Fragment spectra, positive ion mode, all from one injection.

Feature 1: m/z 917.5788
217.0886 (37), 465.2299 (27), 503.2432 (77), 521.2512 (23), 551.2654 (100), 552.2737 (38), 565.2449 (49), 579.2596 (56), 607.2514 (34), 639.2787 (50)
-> Ion formula probably C56H77N4O7+. Confidence 0.54. Observed at 800 s.
Structure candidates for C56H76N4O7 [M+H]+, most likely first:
  C=Cc1c(C)c2cc3nc(c4c5nc(cc6[nH]c(cc1[nH]2)c(C)c6CC)C(C)=C5C(=O)OC4(OC)C(=O)OC)C(CCC(=O)OCC=C(C)CCCC(C)CCCC(C)CCCC(C)C)C3C: 27%
  C=Cc1c2[nH]c(c1C)C=C1N=C(C(=C(O)C(=O)OC)C3=NC(=CC4=NC(=C2)C(C)=C4CC)C(C)=C3C(=O)OC)C(CCC(=O)OCC=C(C)CCCC(C)CCCC(C)CCCC(C)C)C1C: 4%
  something else: 69%
Annotated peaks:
  565.2449: C33H33N4O5+
  552.2737: C30H38N3O7+
  551.2654: C30H37N3O7+•
  217.0886: C16H11N+•

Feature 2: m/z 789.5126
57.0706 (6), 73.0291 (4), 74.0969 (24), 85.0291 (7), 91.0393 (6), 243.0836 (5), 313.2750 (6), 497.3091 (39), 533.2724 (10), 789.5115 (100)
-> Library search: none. Formula: undetermined. Low-mass fragments fit 91.0393 C3H7O3+, 85.0291 C4H5O2+, 74.0969 C4H12N+. Observed at 802 s.

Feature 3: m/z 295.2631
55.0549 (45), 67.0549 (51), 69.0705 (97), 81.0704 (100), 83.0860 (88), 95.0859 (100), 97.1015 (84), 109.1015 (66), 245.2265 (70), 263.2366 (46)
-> A weak lead: FA 18:1;O methyl ester, C19H36O3, [M+H-H2O]+. Confidence 0.66. Observed at 803 s.
Annotated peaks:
  245.2265: C18H29+
  109.1015: C8H13+
  97.1015: C7H13+
  95.0859: C7H11+
  83.0860: C6H11+
  81.0704: C6H9+
  69.0705: C5H9+
  67.0549: C5H7+
  55.0549: C4H7+

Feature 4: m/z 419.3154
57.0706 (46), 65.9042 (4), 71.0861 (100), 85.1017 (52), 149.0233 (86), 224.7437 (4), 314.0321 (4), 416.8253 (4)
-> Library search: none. Formula: undetermined. Low-mass fragments fit 85.1017 C6H13+, 71.0861 C5H11+. Observed at 819 s.

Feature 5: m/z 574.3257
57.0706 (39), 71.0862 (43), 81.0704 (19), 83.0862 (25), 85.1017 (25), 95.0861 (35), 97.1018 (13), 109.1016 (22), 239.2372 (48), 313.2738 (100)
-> A weak lead: SQMG 16:0, C25H48O11S, [M+NH4]+. Confidence 0.68. Observed at 824 s.
Annotated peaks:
  313.2738: C19H37O3+
  239.2372: C16H31O+
  109.1016: C8H13+
  97.1018: C7H13+
  95.0861: C7H11+
  85.1017: C6H13+
  83.0862: C6H11+
  81.0704: C6H9+
  71.0862: C5H11+
  57.0706: C4H9+

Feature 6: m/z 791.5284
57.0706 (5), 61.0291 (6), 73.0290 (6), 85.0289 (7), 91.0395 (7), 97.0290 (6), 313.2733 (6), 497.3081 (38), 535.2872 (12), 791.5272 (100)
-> Ion formula probably C43H76NaO11+. Observed at 824 s.

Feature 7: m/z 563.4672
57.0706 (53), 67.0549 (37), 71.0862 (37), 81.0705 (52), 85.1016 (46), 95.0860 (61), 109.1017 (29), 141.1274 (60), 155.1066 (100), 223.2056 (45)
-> Ion formula probably C35H63O5+. Observed at 831 s.
Annotated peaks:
  223.2056: C15H27O+
  155.1066: C9H15O2+
  141.1274: C9H17O+
  109.1017: C8H13+
  95.0860: C7H11+
  85.1016: C6H13+
  81.0705: C6H9+
  71.0862: C5H11+
  67.0549: C5H7+
  57.0706: C4H9+

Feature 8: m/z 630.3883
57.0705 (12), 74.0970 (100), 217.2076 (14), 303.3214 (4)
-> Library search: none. Formula: undetermined. Low-mass fragments fit 74.0970 C4H12N+, 57.0705 C4H9+. Observed at 832 s.

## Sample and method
Sample origin: Synechococcus sp. PCC 7502
MS platform: Q Exactive HF
Preparation in this study: Supernatant SPE or methanol-water (4:1) cell pellet extraction; Kinetex C18 micro-flow column, positive ESI, data-dependent MS/MS on Q Exactive HF.
Sample metadata: extract: methanol-water (4:1); material: cell pellet; method: C18 reverse phase, positive ESI, Q Exactive HF
Dataset: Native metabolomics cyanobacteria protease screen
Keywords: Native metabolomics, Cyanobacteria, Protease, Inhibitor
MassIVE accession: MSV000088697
